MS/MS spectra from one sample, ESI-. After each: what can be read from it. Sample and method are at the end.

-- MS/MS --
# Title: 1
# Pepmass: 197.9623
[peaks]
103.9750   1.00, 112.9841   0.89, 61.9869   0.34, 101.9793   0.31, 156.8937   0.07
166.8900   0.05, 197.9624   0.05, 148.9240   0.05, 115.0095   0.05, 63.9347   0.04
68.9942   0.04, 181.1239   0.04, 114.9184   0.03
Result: Reads as inorganic or metal-containing ion. Retention time: 26.9 min. Collision energy 21.5.

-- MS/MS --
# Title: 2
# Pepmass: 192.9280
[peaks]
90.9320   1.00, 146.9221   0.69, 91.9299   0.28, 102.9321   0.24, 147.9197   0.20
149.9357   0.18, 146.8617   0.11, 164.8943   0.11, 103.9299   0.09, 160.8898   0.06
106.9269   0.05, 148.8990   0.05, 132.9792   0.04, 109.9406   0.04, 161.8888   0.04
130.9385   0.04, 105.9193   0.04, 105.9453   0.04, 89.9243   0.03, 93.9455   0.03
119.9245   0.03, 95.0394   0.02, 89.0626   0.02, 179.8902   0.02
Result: Reads as inorganic or metal-containing ion. Retention time: 26.9 min. Collision energy 21.5.

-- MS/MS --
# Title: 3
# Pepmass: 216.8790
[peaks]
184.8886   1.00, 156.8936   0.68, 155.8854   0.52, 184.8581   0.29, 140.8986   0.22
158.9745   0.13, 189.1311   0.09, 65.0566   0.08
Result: Reads as inorganic or metal-containing ion. Retention time: 26.9 min. Collision energy 21.5.

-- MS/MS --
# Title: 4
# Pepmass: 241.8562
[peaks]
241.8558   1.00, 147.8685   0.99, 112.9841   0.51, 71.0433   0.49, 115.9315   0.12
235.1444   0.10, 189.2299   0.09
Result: Reads as inorganic or metal-containing ion. Retention time: 26.8 min. Collision energy 21.5.

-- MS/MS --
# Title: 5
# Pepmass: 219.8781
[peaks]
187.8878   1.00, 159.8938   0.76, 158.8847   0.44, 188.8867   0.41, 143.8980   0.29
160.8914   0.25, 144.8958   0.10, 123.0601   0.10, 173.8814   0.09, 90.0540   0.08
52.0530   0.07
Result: Reads as inorganic or metal-containing ion. Retention time: 26.9 min. Collision energy 21.5.

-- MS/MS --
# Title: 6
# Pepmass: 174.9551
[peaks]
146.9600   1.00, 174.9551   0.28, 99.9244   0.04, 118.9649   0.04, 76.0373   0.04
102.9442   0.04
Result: Reads as inorganic or metal-containing ion. Retention time: 26.9 min. Collision energy 21.5.

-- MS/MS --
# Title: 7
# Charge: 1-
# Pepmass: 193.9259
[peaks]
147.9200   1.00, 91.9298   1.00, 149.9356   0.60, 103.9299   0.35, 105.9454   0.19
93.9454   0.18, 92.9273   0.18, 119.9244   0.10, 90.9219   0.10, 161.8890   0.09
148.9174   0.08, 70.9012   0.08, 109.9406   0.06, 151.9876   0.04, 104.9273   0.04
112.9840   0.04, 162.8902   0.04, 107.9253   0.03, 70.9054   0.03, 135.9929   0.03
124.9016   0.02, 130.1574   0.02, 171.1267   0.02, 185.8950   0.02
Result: Reads as inorganic or metal-containing ion. Retention time: 26.9 min. Collision energy 21.5.

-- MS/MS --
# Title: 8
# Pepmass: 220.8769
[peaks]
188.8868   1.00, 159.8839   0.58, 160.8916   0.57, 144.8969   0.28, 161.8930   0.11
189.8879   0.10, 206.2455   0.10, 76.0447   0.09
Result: Reads as inorganic or metal-containing ion. Retention time: 26.9 min. Collision energy 21.5.

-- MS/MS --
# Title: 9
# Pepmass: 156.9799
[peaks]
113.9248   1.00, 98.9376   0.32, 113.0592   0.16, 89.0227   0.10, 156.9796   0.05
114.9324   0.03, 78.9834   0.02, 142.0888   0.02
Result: Reads as inorganic or metal-containing ion. Retention time: 26.9 min. Collision energy 21.5.

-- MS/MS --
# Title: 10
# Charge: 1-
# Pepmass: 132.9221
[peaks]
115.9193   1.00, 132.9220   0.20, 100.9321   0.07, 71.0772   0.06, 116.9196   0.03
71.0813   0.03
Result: Reads as inorganic or metal-containing ion. This scan alone may not settle the call. Retention time: 26.9 min. Collision energy 21.5.

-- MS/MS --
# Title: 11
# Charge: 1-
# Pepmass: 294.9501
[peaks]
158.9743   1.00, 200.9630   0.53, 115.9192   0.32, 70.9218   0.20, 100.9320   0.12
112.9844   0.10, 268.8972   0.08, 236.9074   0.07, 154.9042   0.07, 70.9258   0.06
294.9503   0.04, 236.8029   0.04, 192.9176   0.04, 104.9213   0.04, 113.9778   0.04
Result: Reads as inorganic or metal-containing ion. Retention time: 26.9 min. Collision energy 21.5.

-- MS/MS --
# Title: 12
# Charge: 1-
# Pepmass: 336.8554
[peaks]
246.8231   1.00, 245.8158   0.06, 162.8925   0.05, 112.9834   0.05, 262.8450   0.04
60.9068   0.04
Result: Reads as inorganic or metal-containing ion. Retention time: 26.8 min. Collision energy 21.5.

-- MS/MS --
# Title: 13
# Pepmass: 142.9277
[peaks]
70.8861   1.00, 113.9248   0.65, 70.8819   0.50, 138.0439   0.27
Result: Reads as inorganic or metal-containing ion. Retention time: 26.9 min. Collision energy 21.5.

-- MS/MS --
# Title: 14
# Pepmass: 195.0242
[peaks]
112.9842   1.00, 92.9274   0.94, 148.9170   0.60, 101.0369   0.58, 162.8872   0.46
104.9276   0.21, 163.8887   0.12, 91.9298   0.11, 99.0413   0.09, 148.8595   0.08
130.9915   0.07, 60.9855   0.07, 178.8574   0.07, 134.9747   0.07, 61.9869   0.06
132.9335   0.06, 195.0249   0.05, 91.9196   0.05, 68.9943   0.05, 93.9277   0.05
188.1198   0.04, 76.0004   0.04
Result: Reads as inorganic or metal-containing ion. The spectrum may be mixed. Retention time: 26.8 min. Collision energy 21.5.

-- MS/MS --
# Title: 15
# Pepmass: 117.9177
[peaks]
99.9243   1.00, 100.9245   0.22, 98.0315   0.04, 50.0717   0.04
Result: Reads as inorganic or metal-containing ion. The spectrum may be mixed. Retention time: 26.9 min. Collision energy 21.5.

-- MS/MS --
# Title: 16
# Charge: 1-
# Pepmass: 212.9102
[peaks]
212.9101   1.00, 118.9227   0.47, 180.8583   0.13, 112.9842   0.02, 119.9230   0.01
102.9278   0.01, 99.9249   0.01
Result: Reads as inorganic or metal-containing ion. Retention time: 26.9 min. Collision energy 21.5.

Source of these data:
Species: Solanum lycopersicum
Acquired on: Thermo Q Exactive Plus Orbitrap
Preparation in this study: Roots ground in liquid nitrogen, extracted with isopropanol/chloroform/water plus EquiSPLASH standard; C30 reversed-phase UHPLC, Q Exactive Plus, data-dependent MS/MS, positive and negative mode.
Sample: strain: Moneymaker; material: roots; treatment: hypoxia (48 h waterlogging); extract: isopropanol/chloroform/methanol lipid extraction; method: C30 reversed phase, negative mode
Data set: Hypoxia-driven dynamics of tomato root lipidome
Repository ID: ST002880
